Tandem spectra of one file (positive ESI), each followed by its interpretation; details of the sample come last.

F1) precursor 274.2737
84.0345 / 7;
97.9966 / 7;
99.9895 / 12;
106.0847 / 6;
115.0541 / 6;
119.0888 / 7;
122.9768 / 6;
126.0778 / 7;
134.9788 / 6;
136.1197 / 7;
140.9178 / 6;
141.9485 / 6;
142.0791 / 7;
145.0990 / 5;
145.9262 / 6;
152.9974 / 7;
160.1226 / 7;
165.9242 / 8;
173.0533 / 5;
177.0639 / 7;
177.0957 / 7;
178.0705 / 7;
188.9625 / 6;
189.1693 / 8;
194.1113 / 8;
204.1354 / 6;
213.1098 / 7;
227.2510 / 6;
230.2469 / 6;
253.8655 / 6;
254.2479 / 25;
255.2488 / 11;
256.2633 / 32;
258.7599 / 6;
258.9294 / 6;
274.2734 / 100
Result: Ion formula probably C16H36NO2+. Retention time: 2.0 min.

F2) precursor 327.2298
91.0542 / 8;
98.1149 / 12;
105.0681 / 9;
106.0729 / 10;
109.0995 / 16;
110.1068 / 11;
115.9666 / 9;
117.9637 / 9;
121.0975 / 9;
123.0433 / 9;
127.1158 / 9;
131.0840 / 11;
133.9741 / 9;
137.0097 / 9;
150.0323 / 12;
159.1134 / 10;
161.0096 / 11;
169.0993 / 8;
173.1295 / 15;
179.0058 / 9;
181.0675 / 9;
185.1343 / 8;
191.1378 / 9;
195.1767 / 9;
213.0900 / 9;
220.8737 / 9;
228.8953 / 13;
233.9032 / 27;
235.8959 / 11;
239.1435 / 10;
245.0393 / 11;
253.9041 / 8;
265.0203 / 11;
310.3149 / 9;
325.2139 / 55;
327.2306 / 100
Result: Ion formula probably C20H32NaO2+. Another ion of the same compound would help confirm this. Retention time: 2.5 min.

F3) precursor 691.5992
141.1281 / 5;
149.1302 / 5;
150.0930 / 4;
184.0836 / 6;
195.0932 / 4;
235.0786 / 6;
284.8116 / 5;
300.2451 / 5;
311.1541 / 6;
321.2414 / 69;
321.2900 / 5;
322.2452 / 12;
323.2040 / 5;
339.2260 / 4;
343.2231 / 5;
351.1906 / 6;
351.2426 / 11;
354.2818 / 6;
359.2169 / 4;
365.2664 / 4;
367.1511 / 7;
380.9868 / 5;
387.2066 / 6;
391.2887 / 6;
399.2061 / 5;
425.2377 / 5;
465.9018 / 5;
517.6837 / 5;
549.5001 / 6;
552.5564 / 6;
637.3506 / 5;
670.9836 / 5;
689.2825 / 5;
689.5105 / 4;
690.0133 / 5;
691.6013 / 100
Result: Ion formula probably C45H80NaO3+. (p = 0.54). Retention time: 2.8 min.
Peak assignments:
- 691.6013 C45H80NaO3+ (precursor)
- 339.2260 C21H32NaO2+
- 141.1281 C9H17O+

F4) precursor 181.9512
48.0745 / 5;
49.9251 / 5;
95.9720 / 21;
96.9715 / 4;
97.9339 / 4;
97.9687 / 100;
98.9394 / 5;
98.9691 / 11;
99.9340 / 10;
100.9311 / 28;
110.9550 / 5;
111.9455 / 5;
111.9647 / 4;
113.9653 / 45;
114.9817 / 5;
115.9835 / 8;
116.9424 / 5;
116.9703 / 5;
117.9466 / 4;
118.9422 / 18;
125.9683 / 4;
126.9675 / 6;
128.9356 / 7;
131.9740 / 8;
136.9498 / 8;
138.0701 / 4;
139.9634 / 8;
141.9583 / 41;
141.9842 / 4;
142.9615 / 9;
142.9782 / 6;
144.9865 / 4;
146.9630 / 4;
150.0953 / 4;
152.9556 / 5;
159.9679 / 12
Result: Likely inorganic or metal-containing ion. (p = 0.80). Retention time: 4.1 min.

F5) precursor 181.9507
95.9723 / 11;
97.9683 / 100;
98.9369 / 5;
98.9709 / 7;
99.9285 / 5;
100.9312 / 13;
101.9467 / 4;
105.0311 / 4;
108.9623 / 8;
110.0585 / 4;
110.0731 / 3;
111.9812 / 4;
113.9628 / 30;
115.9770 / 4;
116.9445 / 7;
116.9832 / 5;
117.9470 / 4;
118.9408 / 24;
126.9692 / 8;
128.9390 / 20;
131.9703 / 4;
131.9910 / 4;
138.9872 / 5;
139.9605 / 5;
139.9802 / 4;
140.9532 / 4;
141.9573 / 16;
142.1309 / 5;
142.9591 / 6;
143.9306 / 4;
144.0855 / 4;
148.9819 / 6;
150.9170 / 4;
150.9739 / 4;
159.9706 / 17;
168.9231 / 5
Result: Likely inorganic or metal-containing ion. (p = 0.80). Retention time: 4.2 min.

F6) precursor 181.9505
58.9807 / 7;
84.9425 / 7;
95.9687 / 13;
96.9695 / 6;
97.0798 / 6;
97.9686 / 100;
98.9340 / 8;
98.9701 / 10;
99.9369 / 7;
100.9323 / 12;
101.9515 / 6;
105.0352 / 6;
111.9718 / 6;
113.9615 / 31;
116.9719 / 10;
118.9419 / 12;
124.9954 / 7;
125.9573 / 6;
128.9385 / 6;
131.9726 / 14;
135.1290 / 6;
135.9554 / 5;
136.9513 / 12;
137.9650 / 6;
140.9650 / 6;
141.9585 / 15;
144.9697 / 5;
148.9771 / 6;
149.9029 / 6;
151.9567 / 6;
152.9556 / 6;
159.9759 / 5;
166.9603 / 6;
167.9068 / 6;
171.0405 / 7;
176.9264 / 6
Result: Likely inorganic or metal-containing ion. This scan alone may not settle the call. (p = 0.78). Retention time: 4.3 min.

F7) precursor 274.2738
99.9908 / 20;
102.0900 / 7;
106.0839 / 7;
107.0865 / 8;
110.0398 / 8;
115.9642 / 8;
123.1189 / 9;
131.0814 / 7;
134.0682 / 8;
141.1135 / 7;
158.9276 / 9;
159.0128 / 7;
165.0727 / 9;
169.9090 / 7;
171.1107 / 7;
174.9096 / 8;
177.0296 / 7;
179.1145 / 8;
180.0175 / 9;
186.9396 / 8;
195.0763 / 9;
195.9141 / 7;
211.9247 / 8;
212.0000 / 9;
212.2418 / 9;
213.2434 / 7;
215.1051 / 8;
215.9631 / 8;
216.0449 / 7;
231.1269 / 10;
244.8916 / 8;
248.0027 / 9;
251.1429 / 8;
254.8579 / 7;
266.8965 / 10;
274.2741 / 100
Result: Ion formula probably C16H36NO2+. Retention time: 5.9 min.

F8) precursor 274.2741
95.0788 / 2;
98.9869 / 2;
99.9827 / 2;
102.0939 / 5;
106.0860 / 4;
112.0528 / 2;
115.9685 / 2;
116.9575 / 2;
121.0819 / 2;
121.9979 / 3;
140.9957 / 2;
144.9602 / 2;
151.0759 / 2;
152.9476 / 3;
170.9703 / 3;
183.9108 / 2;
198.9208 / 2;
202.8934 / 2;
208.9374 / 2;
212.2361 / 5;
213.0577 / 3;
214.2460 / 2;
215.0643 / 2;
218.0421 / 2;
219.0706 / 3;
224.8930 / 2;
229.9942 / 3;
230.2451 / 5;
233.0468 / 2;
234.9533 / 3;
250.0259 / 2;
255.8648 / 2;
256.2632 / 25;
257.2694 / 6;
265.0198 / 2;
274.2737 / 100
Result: Composition C16H36NO2+; not identified further. Retention time: 6.0 min.

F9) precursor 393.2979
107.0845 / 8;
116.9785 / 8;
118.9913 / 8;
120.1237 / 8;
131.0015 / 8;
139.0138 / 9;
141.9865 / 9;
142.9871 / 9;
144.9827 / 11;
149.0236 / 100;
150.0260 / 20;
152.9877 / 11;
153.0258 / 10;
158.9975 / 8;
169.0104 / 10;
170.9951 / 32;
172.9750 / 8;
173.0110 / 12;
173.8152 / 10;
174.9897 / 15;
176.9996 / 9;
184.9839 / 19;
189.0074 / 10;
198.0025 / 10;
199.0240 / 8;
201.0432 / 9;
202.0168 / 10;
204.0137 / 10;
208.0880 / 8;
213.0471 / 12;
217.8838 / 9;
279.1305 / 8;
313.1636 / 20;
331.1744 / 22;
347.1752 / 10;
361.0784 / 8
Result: Ion formula probably C22H42NaO4+. This scan alone may not settle the call. Much of the strong signal is not assigned to this ion. Retention time: 7.1 min.

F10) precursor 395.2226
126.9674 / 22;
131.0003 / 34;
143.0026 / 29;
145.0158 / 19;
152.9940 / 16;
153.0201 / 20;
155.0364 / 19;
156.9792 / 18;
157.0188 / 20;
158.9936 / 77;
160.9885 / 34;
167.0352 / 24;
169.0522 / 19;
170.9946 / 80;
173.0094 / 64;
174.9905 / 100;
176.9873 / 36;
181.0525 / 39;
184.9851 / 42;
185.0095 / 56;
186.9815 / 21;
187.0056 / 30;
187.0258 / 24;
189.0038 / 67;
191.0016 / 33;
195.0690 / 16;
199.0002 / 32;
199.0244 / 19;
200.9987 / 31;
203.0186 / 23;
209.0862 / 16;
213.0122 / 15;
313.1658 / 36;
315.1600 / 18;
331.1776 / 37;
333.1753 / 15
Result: Likely metal adduct ion. This scan alone may not settle the call. (p = 0.60). Retention time: 7.2 min.

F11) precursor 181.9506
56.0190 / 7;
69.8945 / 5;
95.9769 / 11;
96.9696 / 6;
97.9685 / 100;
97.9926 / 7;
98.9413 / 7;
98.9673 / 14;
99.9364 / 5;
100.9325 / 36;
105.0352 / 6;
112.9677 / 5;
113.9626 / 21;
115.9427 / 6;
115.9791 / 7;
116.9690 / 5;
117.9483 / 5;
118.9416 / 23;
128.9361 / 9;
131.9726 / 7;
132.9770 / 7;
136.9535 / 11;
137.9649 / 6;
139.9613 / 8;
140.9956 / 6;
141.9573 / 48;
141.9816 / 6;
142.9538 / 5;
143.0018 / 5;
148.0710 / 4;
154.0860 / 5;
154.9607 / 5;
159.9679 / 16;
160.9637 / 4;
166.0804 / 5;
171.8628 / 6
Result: Likely inorganic or metal-containing ion. (p = 0.80). Retention time: 8.1 min.

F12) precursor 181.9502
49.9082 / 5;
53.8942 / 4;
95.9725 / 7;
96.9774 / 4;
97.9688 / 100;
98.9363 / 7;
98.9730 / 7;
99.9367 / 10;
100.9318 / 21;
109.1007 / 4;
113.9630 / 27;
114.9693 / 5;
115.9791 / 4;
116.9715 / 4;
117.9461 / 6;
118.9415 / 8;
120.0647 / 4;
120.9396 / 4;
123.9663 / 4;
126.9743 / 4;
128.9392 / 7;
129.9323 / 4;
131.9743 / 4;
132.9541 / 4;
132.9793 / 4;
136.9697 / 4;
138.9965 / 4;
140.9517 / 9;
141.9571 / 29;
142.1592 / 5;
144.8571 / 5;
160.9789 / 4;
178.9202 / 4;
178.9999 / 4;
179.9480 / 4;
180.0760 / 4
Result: Likely inorganic or metal-containing ion. (p = 0.80). Retention time: 8.2 min.

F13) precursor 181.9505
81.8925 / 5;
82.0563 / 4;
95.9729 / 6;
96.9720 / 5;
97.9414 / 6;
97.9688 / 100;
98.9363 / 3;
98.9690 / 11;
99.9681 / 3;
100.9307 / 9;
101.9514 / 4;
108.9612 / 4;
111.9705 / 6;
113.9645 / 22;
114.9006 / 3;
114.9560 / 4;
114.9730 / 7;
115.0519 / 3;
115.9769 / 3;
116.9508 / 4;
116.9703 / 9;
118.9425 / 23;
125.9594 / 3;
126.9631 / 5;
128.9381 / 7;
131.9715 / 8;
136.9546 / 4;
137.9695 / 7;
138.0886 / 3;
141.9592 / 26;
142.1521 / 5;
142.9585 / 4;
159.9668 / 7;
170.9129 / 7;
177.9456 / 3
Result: Likely inorganic or metal-containing ion. (p = 0.80). Retention time: 8.2 min.

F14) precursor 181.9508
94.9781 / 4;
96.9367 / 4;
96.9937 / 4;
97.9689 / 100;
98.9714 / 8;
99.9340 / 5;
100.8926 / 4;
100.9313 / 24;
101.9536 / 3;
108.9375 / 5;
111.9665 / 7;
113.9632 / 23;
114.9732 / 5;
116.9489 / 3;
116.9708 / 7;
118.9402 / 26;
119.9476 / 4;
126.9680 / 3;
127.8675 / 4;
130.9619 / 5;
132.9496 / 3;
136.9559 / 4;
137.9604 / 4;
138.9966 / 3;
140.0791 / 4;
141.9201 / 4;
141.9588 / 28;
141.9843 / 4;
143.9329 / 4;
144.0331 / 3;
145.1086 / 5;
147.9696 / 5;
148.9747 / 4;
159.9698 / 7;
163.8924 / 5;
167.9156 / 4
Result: Likely inorganic or metal-containing ion. (p = 0.80). Retention time: 8.2 min.

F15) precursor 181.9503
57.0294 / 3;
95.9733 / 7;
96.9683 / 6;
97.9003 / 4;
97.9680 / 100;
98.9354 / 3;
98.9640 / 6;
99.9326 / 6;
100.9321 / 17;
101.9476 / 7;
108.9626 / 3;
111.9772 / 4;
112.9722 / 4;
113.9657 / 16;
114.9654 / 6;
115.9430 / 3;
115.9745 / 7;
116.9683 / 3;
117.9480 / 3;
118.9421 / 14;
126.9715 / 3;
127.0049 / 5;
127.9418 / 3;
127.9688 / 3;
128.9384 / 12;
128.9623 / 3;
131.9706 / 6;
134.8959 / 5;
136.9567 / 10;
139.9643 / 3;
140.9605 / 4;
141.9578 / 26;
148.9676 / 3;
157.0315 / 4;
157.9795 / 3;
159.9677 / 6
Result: Likely inorganic or metal-containing ion. (p = 0.80). Retention time: 12.1 min.

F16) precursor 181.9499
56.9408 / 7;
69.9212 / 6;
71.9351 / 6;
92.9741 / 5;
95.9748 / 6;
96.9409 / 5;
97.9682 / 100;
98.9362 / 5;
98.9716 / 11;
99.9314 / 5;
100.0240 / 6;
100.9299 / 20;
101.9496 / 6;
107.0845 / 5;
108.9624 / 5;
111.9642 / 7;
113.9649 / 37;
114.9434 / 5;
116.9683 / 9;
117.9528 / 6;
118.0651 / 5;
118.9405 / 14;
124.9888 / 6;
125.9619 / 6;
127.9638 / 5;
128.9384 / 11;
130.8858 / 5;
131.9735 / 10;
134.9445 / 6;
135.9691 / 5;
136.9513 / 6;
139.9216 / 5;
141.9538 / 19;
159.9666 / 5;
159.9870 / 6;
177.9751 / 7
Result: Likely inorganic or metal-containing ion. (p = 0.80). Retention time: 12.3 min.

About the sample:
Organism or sample type: Homo sapiens
MS platform: maXis
Study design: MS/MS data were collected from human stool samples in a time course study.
Material: stool
Method: maXis instrument, MS/MS
Dataset: Human Stool Study from Human Stool
Repository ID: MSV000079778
